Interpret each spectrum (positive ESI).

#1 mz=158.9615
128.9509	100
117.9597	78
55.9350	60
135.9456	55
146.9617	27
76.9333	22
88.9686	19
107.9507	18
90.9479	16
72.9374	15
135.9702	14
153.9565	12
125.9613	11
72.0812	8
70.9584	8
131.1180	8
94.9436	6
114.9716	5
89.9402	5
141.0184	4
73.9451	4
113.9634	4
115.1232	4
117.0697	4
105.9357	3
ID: Reads as inorganic or metal-containing ion. tR 5.7 min.

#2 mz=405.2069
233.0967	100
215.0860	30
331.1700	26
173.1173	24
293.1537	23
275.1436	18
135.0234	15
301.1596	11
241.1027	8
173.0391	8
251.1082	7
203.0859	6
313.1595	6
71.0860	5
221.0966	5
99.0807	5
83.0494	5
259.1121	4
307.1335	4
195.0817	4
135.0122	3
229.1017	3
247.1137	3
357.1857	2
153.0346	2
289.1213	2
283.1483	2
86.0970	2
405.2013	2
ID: Tentative formulas, best first: C26H29O4+ (89% of fragment height). Under C26H29O4+: assigned ions: 331.1700 C23H23O2+, 313.1595 C23H21O+, 301.1596 C22H21O+, 293.1537 C20H21O2+, 275.1436 C20H19O+, 233.0967 C17H13O+, 221.0966 C16H13O+, 215.0860 C17H11+, 203.0859 C16H11+, 173.1173 C9H17O3+, 99.0807 C6H11O+, 83.0494 C5H7O+, 71.0860 C5H11+. tR 5.8 min.

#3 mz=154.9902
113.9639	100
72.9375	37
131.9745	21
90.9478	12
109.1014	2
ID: Reads as inorganic or metal-containing ion. tR 5.8 min.

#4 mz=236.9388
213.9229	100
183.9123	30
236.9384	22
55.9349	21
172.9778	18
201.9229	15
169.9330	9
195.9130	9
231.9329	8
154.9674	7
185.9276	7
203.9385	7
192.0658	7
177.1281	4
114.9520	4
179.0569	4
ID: Reads as inorganic or metal-containing ion. tR 5.7 min.

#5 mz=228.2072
72.0811	100 = C4H10N+
163.9405	70
183.1494	66 = C10H19N2O+
156.1385	48 = C9H18NO+
128.9509	30
186.9565	23
181.9510	17
105.9349	14
135.9458	9
146.9615	9
55.9349	8
113.9638	4
145.9300	4
123.9455	4
118.9428	3
204.9676	3
90.9476	3
141.9588	2
73.9455	2
153.9560	2
88.9688	2
163.9870	2
114.9719	2
57.0705	2
ID: Tentative composition C12H26N3O+. A better scan would help confirm this. tR 5.8 min.

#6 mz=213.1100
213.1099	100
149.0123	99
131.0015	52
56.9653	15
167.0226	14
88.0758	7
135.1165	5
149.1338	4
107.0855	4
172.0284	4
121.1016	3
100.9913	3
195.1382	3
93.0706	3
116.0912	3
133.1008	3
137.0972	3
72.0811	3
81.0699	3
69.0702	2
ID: Ion formula C9H18NaO4+; adduct and structure open. Another ion of the same compound would help confirm this. Much of the strong signal is not assigned to this ion. tR 5.8 min.

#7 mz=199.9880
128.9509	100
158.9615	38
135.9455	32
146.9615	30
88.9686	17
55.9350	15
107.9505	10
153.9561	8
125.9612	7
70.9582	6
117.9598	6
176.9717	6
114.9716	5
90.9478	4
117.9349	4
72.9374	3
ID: Reads as inorganic or metal-containing ion. tR 5.7 min.

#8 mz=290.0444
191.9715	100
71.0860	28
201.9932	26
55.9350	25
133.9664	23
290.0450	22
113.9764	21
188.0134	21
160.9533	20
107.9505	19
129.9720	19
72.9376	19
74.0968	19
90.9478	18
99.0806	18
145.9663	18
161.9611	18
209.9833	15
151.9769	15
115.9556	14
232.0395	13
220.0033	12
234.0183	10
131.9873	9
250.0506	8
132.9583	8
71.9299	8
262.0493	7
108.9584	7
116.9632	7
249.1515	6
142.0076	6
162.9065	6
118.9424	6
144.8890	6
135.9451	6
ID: Reads as inorganic or metal-containing ion. tR 5.8 min.

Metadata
Acquired on: Q Exactive
Run details: material: Cheese; method: reverse phase C18, positive ESI, Q Exactive; extract: methanol-water 1:1
Data set: Burger ingredients common human diet
